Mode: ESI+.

{"spectrum_id": 1, "precursor_mz": 439.2094, "mz": [70.0660, 72.0817, 84.0815, 86.0972, 110.0719, 116.0712, 130.0867, 156.0773, 159.0920, 165.0776, 195.0884, 285.1243, 296.1514, 324.1464], "h": [37, 14, 22, 18, 58, 24, 10, 8, 25, 14, 12, 20, 100, 79], "assignment": ["C4H8N+", "C4H10N+", "C5H10N+", "C5H12N+", "C5H8N3+", "C5H10NO2+", "C6H12NO2+", "C6H10N3O2+", "C10H11N2+", "C7H9N4O+", "C8H11N4O2+", "C16H17N2O3+", "C16H18N5O+", "C17H18N5O2+"]}
-> [M+H]+ of C22H26N6O4; probably NC(Cc1cnc[nH]1)C(=O)NC(Cc1c[nH]c2ccccc12)C(=O)N1CCCC1C(=O)O or a near isomer. Class: Carboxylic acids and derivatives. (p = 0.75). RT 589 s.
Chance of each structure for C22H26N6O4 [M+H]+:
  NC(Cc1cnc[nH]1)C(=O)NC(Cc1c[nH]c2ccccc12)C(=O)N1CCCC1C(=O)O, p=0.75
  NC(Cc1c[nH]c2ccccc12)C(=O)NC(Cc1cnc[nH]1)C(=O)N1CCCC1C(=O)O, p=0.05
  not listed, p=0.20

{"spectrum_id": 2, "precursor_mz": 384.2135, "precursor_charge": "1+", "mz": [70.0661, 72.0817, 84.0816, 86.0972, 110.0720, 112.0512, 116.0713, 153.0412, 156.0773, 159.0770, 176.1036, 190.0619, 338.2087, 384.2134], "h": [38, 14, 32, 17, 15, 35, 18, 100, 9, 47, 20, 16, 35, 66], "assignment": ["C4H8N+", "C4H10N+", "C5H10N+", "C5H12N+", "C5H8N3+", "C4H6N3O+", "C5H10NO2+", "C4H9O6+", "C6H10N3O2+", "C6H11N2O3+", "C6H14N3O3+", "C9H8N3O2+", "C17H28N3O4+", "C18H30N3O6+ (precursor)"]}
-> Best ion formula, uncertain: C18H30N3O6+. This ion alone may not settle the call. (p = 0.70). RT 590 s.

{"spectrum_id": 3, "precursor_mz": 359.1932, "mz": [70.0660, 72.0817, 84.0816, 86.0972, 88.0401, 116.0712, 129.1028, 130.0868, 141.1027, 147.1133, 183.1136, 201.1241, 230.0779, 260.1978], "h": [24, 11, 37, 83, 23, 21, 30, 17, 11, 25, 13, 100, 16, 23], "assignment": ["C4H8N+", "C4H10N+", "C5H10N+", "C5H12N+", "C3H6NO2+", "C5H10NO2+", "C6H13N2O+", "C6H12NO2+", "C7H13N2O+", "C6H15N2O2+", "C9H15N2O2+", "C9H17N2O3+", "C8H12N3O5+", "C12H26N3O3+"]}
-> C15H27N4O6+; most likely C15H26N4O6 as [M+H]+. No structure assigned. (p = 0.72). RT 588 s.
Chance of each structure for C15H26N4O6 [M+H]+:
  Asp-Lys-Pro, NCCCCC(NC(=O)C(N)CC(=O)O)C(=O)N1CCCC1C(=O)O, p=0.14
  not listed, p=0.86

{"spectrum_id": 4, "precursor_mz": 287.1971, "mz": [70.0661, 72.0817, 84.0816, 86.0972, 116.0712, 132.1025, 224.1652, 233.1657, 241.1917, 251.1762, 252.1591, 269.1869, 270.1706, 287.1974], "h": [13, 51, 23, 43, 13, 10, 19, 10, 18, 49, 9, 48, 48, 100], "assignment": ["C4H8N+", "C4H10N+", "C5H10N+", "C5H12N+", "C5H10NO2+", "C6H14NO2+", "C13H22NO2+", "C14H21N2O+", "C13H25N2O2+", "C14H23N2O2+", "", "C14H25N2O3+", "C14H24NO4+", "C14H27N2O4+ (precursor)"]}
-> A weak lead: FA 10:2;O3 amide of putrescine, C14H26N2O4, [M+H]+. (p = 0.74). RT 595 s.

{"spectrum_id": 5, "precursor_mz": 328.2234, "mz": [70.0660, 72.0817, 84.0816, 86.0972, 110.0719, 116.0712, 122.0718, 123.0796, 124.0875, 139.0983, 167.0933, 185.1656, 196.1340, 213.1605], "h": [39, 64, 27, 41, 47, 100, 42, 41, 25, 45, 40, 40, 37, 39], "assignment": ["C4H8N+", "C4H10N+", "C5H10N+", "C5H12N+", "C5H8N3+", "C5H10NO2+", "C6H8N3+", "C6H9N3+•", "C6H10N3+", "", "", "C10H21N2O+", "C11H18NO2+", "C11H21N2O2+"]}
-> Best ion formula, uncertain: C16H30N3O4+. (p = 0.71). RT 589 s.
Chance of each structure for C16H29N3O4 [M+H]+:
  Leu-Val-Pro, CC(C)CC(N)C(=O)NC(C(=O)N1CCCC1C(=O)O)C(C)C, p=0.19
  Ile-Val-Pro, CCC(C)C(N)C(=O)NC(C(=O)N1CCCC1C(=O)O)C(C)C, p=0.12
  Val-Leu-Pro, CC(C)CC(NC(=O)C(N)C(C)C)C(=O)N1CCCC1C(=O)O, p=0.10
  Val-Ile-Pro, CCC(C)C(NC(=O)C(N)C(C)C)C(=O)N1CCCC1C(=O)O, p=0.07
  not listed, p=0.52

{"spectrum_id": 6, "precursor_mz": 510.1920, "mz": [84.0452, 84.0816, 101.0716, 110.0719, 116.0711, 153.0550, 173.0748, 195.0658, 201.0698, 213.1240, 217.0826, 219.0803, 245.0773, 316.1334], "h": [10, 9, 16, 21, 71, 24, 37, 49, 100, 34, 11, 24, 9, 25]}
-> By mass alone: 116.0711 C5H10NO2+, 110.0719 C5H8N3+, 101.0716 C4H9N2O+, 84.0816 C5H10N+, 84.0452 C4H6NO+. Commonly read as 110.0719 (histidine immonium), though other structures fit. Ranked ion formulas (unconfirmed): C23H32N3O8S+ (score 0.20, explains 100%). RT 591 s.

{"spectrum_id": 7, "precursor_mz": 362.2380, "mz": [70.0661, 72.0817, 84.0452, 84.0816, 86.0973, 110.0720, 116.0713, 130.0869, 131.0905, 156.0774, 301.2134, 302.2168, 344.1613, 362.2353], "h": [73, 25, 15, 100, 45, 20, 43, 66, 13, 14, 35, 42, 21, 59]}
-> Best ion formula, uncertain: C17H33N2O6+. The selected precursor is its M+1 isotope peak. (p = 0.60). RT 588 s.

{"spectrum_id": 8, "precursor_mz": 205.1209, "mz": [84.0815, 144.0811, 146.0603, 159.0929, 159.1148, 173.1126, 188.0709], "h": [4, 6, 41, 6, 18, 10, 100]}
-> Best ion formula, uncertain: C11H18NaO2+. This ion alone may not settle the call. Some main peaks are unassigned, so the spectrum may be mixed. RT 592 s.

{"spectrum_id": 9, "precursor_mz": 427.2811, "mz": [70.0660, 72.0816, 84.0816, 86.0972, 116.0711, 183.1498, 211.1448, 213.0877, 213.1229, 215.1397, 217.1188, 312.1920, 373.2497, 391.2605], "h": [100, 56, 34, 36, 63, 69, 65, 41, 15, 50, 71, 46, 22, 24], "assignment": ["C4H8N+", "C4H10N+", "C5H10N+", "C5H12N+", "C5H10NO2+", "C10H19N2O+", "C11H19N2O2+", "C9H13N2O4+", "", "C10H19N2O3+", "C9H17N2O4+", "", "C22H33N2O3+", "C22H35N2O4+"]}
-> Best ion formula, uncertain: C22H39N2O6+. (p = 0.83). RT 586 s.

{"spectrum_id": 10, "precursor_mz": 402.2356, "mz": [70.0660, 72.0817, 84.0816, 86.0972, 110.0719, 116.0712, 120.0813, 142.0979, 156.0772, 202.1081, 210.1608, 238.1558, 273.1931, 402.2383], "h": [60, 20, 33, 44, 17, 27, 29, 24, 22, 34, 32, 14, 14, 100], "assignment": ["C4H8N+", "C4H10N+", "C5H10N+", "C5H12N+", "C5H8N3+", "C5H10NO2+", "C8H10N+", "C6H12N3O+", "C6H10N3O2+", "C9H16NO4+", "C11H20N3O+", "C12H20N3O2+", "C12H25N4O3+", "C17H32N5O6+ (precursor)"]}
-> C17H32N5O6+; most likely C17H31N5O6 as [M+H]+. No structure assigned. Class: Polypeptides. This scan alone may not settle the call. (p = 0.84). RT 591 s.

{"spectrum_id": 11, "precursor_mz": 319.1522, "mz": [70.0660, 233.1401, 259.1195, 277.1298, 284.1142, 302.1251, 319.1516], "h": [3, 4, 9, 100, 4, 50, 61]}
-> Best ion formula, uncertain: C14H19N6O3+. RT 587 s.

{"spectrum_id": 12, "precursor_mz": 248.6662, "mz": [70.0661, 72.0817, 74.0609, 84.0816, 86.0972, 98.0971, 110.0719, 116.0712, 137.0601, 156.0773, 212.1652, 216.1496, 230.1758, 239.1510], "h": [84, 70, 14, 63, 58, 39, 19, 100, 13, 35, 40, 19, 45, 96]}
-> No annotation. RT 597 s.

{"spectrum_id": 13, "precursor_mz": 378.2032, "precursor_charge": "1+", "mz": [70.0660, 72.0817, 74.0610, 84.0816, 86.0972, 110.0720, 116.0712, 120.0814, 136.0762, 169.1341, 215.1396, 231.0982, 232.0611, 233.1301], "h": [100, 9, 6, 12, 9, 6, 9, 8, 31, 6, 96, 17, 8, 17], "assignment": ["C4H8N+", "C4H10N+", "C3H8NO+", "C5H10N+", "C5H12N+", "C5H8N3+", "C5H10NO2+", "C8H10N+", "C8H10NO+", "C9H17N2O+", "C10H19N2O3+", "C9H15N2O5+", "C12H10NO4+", "C13H17N2O2+"]}
-> Tentatively Tyr-Pro-Val, CC(C)C(NC(=O)C1CCCN1C(=O)C(N)Cc1ccc(O)cc1)C(=O)O or a related isomer (C19H27N3O5, [M+H]+). (p = 0.52). RT 597 s.
Chance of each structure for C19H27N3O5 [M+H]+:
  Tyr-Pro-Val, CC(C)C(NC(=O)C1CCCN1C(=O)C(N)Cc1ccc(O)cc1)C(=O)O, p=0.36
  not listed, p=0.64

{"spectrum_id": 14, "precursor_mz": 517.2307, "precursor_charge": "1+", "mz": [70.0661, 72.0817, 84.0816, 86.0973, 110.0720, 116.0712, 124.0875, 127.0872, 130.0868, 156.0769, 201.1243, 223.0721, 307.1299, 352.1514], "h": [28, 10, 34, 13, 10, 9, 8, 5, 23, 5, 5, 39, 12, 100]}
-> By mass alone: 130.0868 C6H12NO2+, 124.0875 C6H10N3+, 116.0712 C5H10NO2+, 110.0720 C5H8N3+, 86.0973 C5H12N+, 84.0816 C5H10N+, 72.0817 C4H10N+, 70.0661 C4H8N+. Commonly read as 84.0816 (lysine or pipecolate immonium), 70.0661 (proline immonium), though other structures fit. Ranked ion formulas (unconfirmed): C25H33N4O8+ (score 0.11, explains 97%). RT 589 s.

{"spectrum_id": 15, "precursor_mz": 286.1765, "mz": [70.0660, 72.0817, 84.0816, 86.0972, 110.0719, 116.0712, 128.1076, 129.1028, 143.1183, 171.1133], "h": [20, 5, 12, 17, 3, 100, 3, 4, 40, 6], "assignment": ["C4H8N+", "C4H10N+", "C5H10N+", "C5H12N+", "", "C5H10NO2+", "", "", "C7H15N2O+", "C8H15N2O2+"]}
-> Tentatively Ala-Val-Pro, CC(N)C(=O)NC(C(=O)N1CCCC1C(=O)O)C(C)C or a related isomer (C13H23N3O4, [M+H]+). Class: Carboxylic acids and derivatives. (p = 0.51). RT 590 s.
Chance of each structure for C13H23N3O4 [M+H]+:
  Ala-Val-Pro, CC(N)C(=O)NC(C(=O)N1CCCC1C(=O)O)C(C)C, p=0.51
  Val-Ala-Pro, CC(NC(=O)C(N)C(C)C)C(=O)N1CCCC1C(=O)O, p=0.04
  CC(C)CC(N)C(=O)NCC(=O)N1CCCC1C(=O)O, p=0.04
  not listed, p=0.41

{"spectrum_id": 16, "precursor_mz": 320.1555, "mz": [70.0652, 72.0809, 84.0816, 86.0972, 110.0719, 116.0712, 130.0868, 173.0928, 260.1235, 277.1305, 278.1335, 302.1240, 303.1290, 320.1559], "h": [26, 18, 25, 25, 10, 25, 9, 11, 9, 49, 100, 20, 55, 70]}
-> Best ion formula, uncertain: C14H19N6O3+. The selected precursor is its M+1 isotope peak. (p = 0.68). RT 592 s.

{"spectrum_id": 17, "precursor_mz": 553.3036, "precursor_charge": "1+", "mz": [70.0660, 84.0816, 99.0924, 100.0763, 116.0712, 155.1184, 171.1497, 265.0868, 271.2137, 419.1981, 437.2085, 535.2936, 536.2964, 553.3046], "h": [23, 11, 10, 99, 9, 41, 45, 80, 63, 12, 15, 100, 9, 49], "assignment": ["C4H8N+", "C5H10N+", "C5H11N2+", "C5H10NO+", "C5H10NO2+", "C8H15N2O+", "C9H19N2O+", "C17H13O3+", "C13H27N4O2+", "C25H27N2O4+", "C25H29N2O5+", "C30H39N4O5+", "", "C30H41N4O6+ (precursor)"]}
-> Composition C30H41N4O6+; not identified further. This scan alone may not settle the call. (p = 0.91). RT 594 s.
Chance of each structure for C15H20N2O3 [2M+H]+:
  Cyclo(Tyr-Leu), CC(C)CC1NC(=O)C(Cc2ccc(O)cc2)NC1=O, p=0.30
  CCC(C)C1NC(=O)C(Cc2ccc(O)cc2)NC1=O, p=0.16
  not listed, p=0.54

{"spectrum_id": 18, "precursor_mz": 316.2126, "mz": [62.0609, 84.0815, 85.0290, 102.0918, 123.1171, 127.0757, 128.1073, 137.0599, 155.0705, 257.1024, 316.2114], "h": [4, 4, 9, 100, 20, 5, 3, 7, 4, 3, 40], "assignment": ["C2H8NO+", "C5H10N+", "C4H5O2+", "C5H12NO+", "C9H15+", "C7H11O2+", "", "C8H9O2+", "", "", "C16H30NO5+ (precursor)"]}
-> C16H30NO5+; most likely C16H29NO5 as [M+H]+. No structure assigned. (p = 0.84). RT 593 s.
Chance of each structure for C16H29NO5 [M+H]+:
  CC1(C)CC(OC(=O)CCCC(=O)O)CC(C)(C)N1CCO (in silico), p=0.05
  COC(=O)CCC(=O)OCCN1C(C)(C)CC(O)CC1(C)C, p=0.03
  COC(=O)CCC(=O)OC1CC(C)(C)N(CCO)C(C)(C)C1 (in silico), p=0.03
  not listed, p=0.89

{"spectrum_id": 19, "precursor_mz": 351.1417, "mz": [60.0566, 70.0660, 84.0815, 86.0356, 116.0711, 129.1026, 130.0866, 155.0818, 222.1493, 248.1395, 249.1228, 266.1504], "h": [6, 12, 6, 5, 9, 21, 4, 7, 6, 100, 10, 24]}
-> By mass alone: 129.1026 C6H13N2O+, 116.0711 C5H10NO2+, 84.0815 C5H10N+, 70.0660 C4H8N+. Ranked ion formulas (unconfirmed): C14H19N6O5+ (score 0.37, explains 98%). RT 596 s.

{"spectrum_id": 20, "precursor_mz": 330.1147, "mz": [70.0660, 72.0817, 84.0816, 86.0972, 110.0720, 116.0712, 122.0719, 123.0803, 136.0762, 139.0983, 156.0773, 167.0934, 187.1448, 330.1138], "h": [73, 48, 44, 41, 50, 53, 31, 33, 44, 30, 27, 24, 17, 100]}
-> By mass alone: 136.0762 C8H10NO+, 122.0719 C6H8N3+, 116.0712 C5H10NO2+, 110.0720 C5H8N3+, 86.0972 C5H12N+, 84.0816 C5H10N+, 72.0817 C4H10N+, 70.0660 C4H8N+. Commonly read as 136.0762 (tyrosine immonium), 110.0720 (histidine immonium), 86.0972 (leucine or isoleucine immonium), though other structures fit. RT 590 s.

{"spectrum_id": 21, "precursor_mz": 345.2394, "mz": [70.0661, 72.0817, 84.0816, 86.0973, 110.0720, 116.0713, 129.1028, 130.0868, 147.1133, 208.0613, 215.1398, 299.1262, 303.1100, 345.2398], "h": [72, 33, 100, 62, 24, 44, 20, 86, 17, 20, 26, 19, 17, 84], "assignment": ["C4H8N+", "C4H10N+", "C5H10N+", "C5H12N+", "", "C5H10NO2+", "C6H13N2O+", "C6H12NO2+", "C6H15N2O2+", "", "C10H19N2O3+", "", "", "C17H33N2O5+ (precursor)"]}
-> C17H33N2O5+; most likely C17H32N2O5 as [M+H]+. No structure assigned. (p = 0.78). RT 588 s.
Chance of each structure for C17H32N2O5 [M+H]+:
  NCCCCC(NC(=O)CCCCCCCCCC(=O)O)C(=O)O (in silico), p=0.07
  NC(CCCCNC(=O)CCCCCCCCCC(=O)O)C(=O)O (in silico), p=0.03
  not listed, p=0.90

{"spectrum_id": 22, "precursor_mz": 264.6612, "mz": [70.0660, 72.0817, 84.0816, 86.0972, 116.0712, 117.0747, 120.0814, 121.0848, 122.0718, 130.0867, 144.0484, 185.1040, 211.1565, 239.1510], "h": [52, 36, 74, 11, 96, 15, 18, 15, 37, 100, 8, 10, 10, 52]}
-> Unknown. RT 598 s.

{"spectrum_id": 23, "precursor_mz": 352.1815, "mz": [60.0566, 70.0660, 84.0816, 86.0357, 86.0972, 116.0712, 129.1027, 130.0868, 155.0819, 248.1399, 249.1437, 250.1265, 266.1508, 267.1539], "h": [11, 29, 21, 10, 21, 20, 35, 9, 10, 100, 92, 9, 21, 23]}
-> By mass alone: 130.0868 C6H12NO2+, 129.1027 C6H13N2O+, 116.0712 C5H10NO2+, 86.0972 C5H12N+, 84.0816 C5H10N+, 70.0660 C4H8N+. Commonly read as 86.0972 (leucine or isoleucine immonium), 84.0816 (lysine or pipecolate immonium), 70.0660 (proline immonium), though other structures fit. RT 598 s.

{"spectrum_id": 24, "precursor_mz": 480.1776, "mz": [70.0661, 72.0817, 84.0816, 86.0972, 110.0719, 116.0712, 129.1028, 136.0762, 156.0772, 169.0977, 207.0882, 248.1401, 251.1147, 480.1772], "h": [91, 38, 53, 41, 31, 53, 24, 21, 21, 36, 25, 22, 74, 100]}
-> Ranked ion formulas (unconfirmed): C25H26N3O7+ (score 0.66, explains 88%); C17H30N5O9S+ (score 0.11, explains 100%). If right, neutral C25H25N3O7, [M+H]+. If C25H26N3O7+: peaks explained: 248.1401 C13H18N3O2+, 207.0882 C8H15O6+, 169.0977 C8H13N2O2+, 156.0772 C6H10N3O2+, 136.0762 C8H10NO+, 129.1028 C6H13N2O+, 116.0712 C5H10NO2+, 110.0719 C5H8N3+, 86.0972 C5H12N+, 84.0816 C5H10N+, 72.0817 C4H10N+, 70.0661 C4H8N+. RT 589 s.

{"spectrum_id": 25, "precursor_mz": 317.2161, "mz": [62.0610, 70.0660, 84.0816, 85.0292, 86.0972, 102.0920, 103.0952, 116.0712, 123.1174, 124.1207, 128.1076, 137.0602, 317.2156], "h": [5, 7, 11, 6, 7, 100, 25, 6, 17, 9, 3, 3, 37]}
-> C16H30NO5+; most likely C16H29NO5 as [M+H]+. No structure assigned. The selected precursor is its M+1 isotope peak. (p = 0.74). RT 594 s.

{"spectrum_id": 26, "precursor_mz": 531.2572, "precursor_charge": "1+", "mz": [70.0661, 72.0817, 84.0816, 86.0973, 116.0713, 129.1028, 159.0921, 170.0606, 213.1242, 216.1351, 217.0829, 217.1183, 251.1035, 310.1775], "h": [86, 33, 54, 52, 35, 100, 25, 25, 47, 35, 25, 17, 21, 43], "assignment": ["C4H8N+", "C4H10N+", "C5H10N+", "C5H12N+", "C5H10NO2+", "C6H13N2O+", "C10H11N2+", "C11H8NO+", "C10H17N2O3+", "C9H18N3O3+", "C8H13N2O5+", "", "C12H15N2O4+", "C15H24N3O4+"]}
-> Best ion formula, uncertain: C25H35N6O7+. (p = 0.51). RT 594 s.
Chance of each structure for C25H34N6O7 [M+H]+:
  NCCCCC1NC(=O)C(CO)NC(=O)C(CCC(=O)O)NC(=O)C(Cc2c[nH]c3ccccc23)NC1=O (in silico), p=0.13
  not listed, p=0.87

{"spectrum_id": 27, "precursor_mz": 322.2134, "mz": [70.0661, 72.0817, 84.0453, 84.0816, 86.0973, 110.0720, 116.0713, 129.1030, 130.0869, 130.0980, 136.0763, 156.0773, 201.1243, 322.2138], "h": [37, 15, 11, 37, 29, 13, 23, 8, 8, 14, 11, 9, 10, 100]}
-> Ranked ion formulas (unconfirmed): C17H28N3O3+ (score 0.73, explains 96%). If right, neutral C17H27N3O3, [M+H]+. If C17H28N3O3+: peaks explained: 201.1243 C9H17N2O3+, 156.0773 C6H10N3O2+, 136.0763 C8H10NO+, 130.0980 C5H12N3O+, 130.0869 C6H12NO2+, 129.1030 C6H13N2O+, 116.0713 C5H10NO2+, 110.0720 C5H8N3+, 86.0973 C5H12N+, 84.0816 C5H10N+, 84.0453 C4H6NO+, 72.0817 C4H10N+, 70.0661 C4H8N+. RT 587 s.

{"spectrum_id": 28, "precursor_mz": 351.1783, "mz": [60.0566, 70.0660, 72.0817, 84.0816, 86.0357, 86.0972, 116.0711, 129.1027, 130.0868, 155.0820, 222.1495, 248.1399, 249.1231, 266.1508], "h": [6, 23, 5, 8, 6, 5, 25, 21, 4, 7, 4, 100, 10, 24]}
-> By mass alone: 129.1027 C6H13N2O+, 116.0711 C5H10NO2+, 84.0816 C5H10N+, 70.0660 C4H8N+. Commonly read as 70.0660 (proline immonium), though other structures fit. Ranked ion formulas (unconfirmed): C15H23N6O4+ (score 0.23, explains 100%). RT 595 s.

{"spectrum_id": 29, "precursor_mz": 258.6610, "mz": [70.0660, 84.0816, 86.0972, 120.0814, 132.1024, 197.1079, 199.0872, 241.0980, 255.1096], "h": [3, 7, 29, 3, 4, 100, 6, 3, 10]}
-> Not annotated. RT 598 s.

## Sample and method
Species: Mus musculus
Mass spectrometer: Q-Exactive
Study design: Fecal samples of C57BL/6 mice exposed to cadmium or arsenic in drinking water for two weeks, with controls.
Medium: drinking water
Material: feces
Time: 2 weeks exposure
Strain: C57BL/6
Method: nanoLC Q-Exactive positive DDA
Title: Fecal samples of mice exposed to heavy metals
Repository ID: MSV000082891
